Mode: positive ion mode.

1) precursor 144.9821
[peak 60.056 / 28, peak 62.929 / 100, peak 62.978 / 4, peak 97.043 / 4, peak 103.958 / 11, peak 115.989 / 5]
Likely inorganic or metal-containing ion. Confidence 0.80. RT = 799 s

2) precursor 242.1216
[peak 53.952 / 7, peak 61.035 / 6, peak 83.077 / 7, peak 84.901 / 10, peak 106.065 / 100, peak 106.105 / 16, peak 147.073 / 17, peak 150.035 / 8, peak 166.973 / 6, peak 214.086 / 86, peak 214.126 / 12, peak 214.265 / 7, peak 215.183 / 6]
Precursor loses CO to 214.126. By mass alone: 106.065 C7H8N+. RT = 799 s

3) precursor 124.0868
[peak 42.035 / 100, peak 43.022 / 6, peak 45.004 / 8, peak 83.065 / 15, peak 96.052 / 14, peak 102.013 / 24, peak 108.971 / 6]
Likely formula C6H9N3 ([M+H]+, ion C6H10N3+). This scan alone may not settle the call. Confidence 0.92. RT = 797 s.
Structure candidates for C6H9N3 [M+H]+, most likely first: 2,4,6-trimethyl-1,3,5-triazine, Cc1nc(C)nc(C)n1, p=0.14; Cyanomethine, Cc1cc(N)nc(C)n1, p=0.08; 2,5-dimethylpyrimidin-4-amine, Cc1ncc(C)c(N)n1, p=0.03; not listed, p=0.75
Annotated peaks: 42.035 = C2H4N+ (loss of C4H6N2)

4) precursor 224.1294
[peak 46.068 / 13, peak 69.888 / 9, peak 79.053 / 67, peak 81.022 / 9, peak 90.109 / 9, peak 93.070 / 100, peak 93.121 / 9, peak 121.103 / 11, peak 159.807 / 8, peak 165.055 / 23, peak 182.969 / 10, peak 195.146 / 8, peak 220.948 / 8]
Best ion formula, uncertain: C12H18NO3+. Confidence 0.74. RT = 807 s.
Annotated peaks: 79.053 = C6H7+; 93.070 = C7H9+; 165.055 = C9H9O3+ (loss of C3H9N)

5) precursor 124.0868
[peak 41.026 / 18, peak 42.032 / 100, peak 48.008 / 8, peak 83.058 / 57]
Composition C6H10N3+; not identified further. This scan alone may not settle the call. Much of the strong signal is not assigned to this ion. RT = 780 s

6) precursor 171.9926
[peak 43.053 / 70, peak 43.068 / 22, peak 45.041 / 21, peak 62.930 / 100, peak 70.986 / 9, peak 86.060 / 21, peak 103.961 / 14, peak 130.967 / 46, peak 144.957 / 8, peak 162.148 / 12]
Not annotated. RT = 804 s

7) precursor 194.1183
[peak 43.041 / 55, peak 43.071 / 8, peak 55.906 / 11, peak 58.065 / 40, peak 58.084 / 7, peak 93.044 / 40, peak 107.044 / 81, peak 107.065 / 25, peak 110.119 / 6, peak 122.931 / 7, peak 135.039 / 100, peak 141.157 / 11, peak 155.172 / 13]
Likely formula C11H15NO2 ([M+H]+, ion C11H16NO2+). Much of the strong signal is not assigned to this ion. RT = 802 s

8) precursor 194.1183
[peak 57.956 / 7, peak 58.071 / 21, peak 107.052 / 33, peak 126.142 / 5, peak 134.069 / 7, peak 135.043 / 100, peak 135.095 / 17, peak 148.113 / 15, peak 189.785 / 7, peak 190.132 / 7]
Composition C11H16NO2+; not identified further. This scan alone may not settle the call. Confidence 0.94. RT = 792 s.
Annotated peaks: 135.043 = C8H7O2+ (loss of C3H9N)

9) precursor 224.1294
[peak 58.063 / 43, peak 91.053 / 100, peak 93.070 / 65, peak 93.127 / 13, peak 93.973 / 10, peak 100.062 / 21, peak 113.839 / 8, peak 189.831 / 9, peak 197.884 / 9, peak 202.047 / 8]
Best ion formula, uncertain: C12H18NO3+. Confidence 0.71. RT = 761 s.
Annotated peaks: 91.053 = C7H7+; 93.070 = C7H9+

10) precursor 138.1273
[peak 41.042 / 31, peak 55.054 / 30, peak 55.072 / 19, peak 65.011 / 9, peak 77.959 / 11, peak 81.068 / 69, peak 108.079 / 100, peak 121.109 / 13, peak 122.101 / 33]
Best ion formula, uncertain: C9H16N+. Much of the strong signal is not assigned to this ion. RT = 794 s

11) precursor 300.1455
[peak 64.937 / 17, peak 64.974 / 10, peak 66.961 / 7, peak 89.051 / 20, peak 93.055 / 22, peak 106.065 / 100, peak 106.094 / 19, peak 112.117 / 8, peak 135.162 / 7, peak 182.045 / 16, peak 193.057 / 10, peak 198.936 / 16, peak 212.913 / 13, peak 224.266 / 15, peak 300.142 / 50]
By mass alone: 106.065 C7H8N+, 93.055 C3H9O3+. Ranked ion formulas (unconfirmed): C14H22NO6+ 0.15. RT = 763 s

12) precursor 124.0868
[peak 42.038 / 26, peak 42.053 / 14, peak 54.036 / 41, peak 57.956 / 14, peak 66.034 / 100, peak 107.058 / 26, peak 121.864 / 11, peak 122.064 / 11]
Likely formula C6H9N3 ([M+H]+, ion C6H10N3+). RT = 806 s

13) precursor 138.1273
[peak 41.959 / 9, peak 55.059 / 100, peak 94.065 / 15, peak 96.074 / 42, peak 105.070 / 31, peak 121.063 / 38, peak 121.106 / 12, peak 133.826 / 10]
By mass alone: 94.065 C6H8N+. RT = 769 s

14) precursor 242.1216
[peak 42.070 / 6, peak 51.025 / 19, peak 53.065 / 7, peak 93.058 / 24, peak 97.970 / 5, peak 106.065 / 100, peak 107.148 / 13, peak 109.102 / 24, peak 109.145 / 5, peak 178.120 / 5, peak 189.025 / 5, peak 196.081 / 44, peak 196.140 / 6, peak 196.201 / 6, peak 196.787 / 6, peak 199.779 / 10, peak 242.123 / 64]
By mass alone: 109.102 C8H13+, 106.065 C7H8N+. RT = 766 s

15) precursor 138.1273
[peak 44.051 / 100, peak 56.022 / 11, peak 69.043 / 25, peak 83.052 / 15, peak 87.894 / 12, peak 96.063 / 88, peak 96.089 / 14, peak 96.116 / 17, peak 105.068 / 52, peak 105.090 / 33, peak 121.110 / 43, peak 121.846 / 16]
Precursor loses C2H2O to 96.116. RT = 786 s

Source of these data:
Sample origin: Canis lupus familiaris
This injection: material: colon contents (pooled); method: LC-QTOF CSH column, positive mode, MS/MS
Dataset: Metabolomics Workbench ST000328 - GNPS - Primary metabolites at different points along dog gastrointestinal tract (CSH chromatography)
Keywords: Metabolomics Workbench, ST000328, Metabolomics
